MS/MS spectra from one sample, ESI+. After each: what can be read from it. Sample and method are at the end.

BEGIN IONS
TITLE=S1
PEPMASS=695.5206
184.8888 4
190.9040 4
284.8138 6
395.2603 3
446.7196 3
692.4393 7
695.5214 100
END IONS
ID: Likely inorganic or metal-containing ion. RT = 9.3 min

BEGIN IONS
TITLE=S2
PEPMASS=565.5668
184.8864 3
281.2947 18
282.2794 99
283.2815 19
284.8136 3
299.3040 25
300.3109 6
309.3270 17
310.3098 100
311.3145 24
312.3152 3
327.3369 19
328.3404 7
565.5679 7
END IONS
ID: Tentative composition C36H73N2O2+. The call may need more than this one scan. RT = 9.4 min

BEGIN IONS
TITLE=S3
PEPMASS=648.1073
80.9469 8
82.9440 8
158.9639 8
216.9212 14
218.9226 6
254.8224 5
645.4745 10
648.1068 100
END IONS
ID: Likely inorganic or metal-containing ion. RT = 10.1 min

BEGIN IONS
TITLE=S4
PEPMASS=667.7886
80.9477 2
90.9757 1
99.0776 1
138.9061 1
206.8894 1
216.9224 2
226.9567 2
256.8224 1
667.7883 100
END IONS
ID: Likely inorganic or metal-containing ion. RT = 10.4 min

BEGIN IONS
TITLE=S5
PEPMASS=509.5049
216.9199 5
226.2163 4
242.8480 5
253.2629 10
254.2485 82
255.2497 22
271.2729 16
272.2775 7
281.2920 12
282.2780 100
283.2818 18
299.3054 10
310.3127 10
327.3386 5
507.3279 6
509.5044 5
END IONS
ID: Tentative composition C32H65N2O2+. A better scan would help confirm this. RT = 10.5 min

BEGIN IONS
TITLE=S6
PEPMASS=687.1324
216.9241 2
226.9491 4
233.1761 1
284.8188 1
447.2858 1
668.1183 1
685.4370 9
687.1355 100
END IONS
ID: Likely inorganic or metal-containing ion. A better scan would help confirm this. RT = 10.6 min

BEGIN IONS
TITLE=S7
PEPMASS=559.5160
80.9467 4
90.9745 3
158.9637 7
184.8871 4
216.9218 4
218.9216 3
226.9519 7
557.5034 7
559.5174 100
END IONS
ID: Likely inorganic or metal-containing ion. RT = 11.0 min

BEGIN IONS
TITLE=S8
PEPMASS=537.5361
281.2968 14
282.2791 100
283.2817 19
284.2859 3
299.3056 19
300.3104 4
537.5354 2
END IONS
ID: Tentative composition C34H69N2O2+. A better scan would help confirm this. RT = 11.3 min

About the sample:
Source: Homo sapiens
MS platform: maXis
Preparation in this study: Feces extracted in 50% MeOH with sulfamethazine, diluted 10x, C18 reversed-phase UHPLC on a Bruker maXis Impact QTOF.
Sample: material: feces; clinical group: HIV infection with opioid and methamphetamine addiction; treatment: with buffer; extract: 50% methanol; method: C18 RP-UHPLC, Bruker maXis Impact
Study: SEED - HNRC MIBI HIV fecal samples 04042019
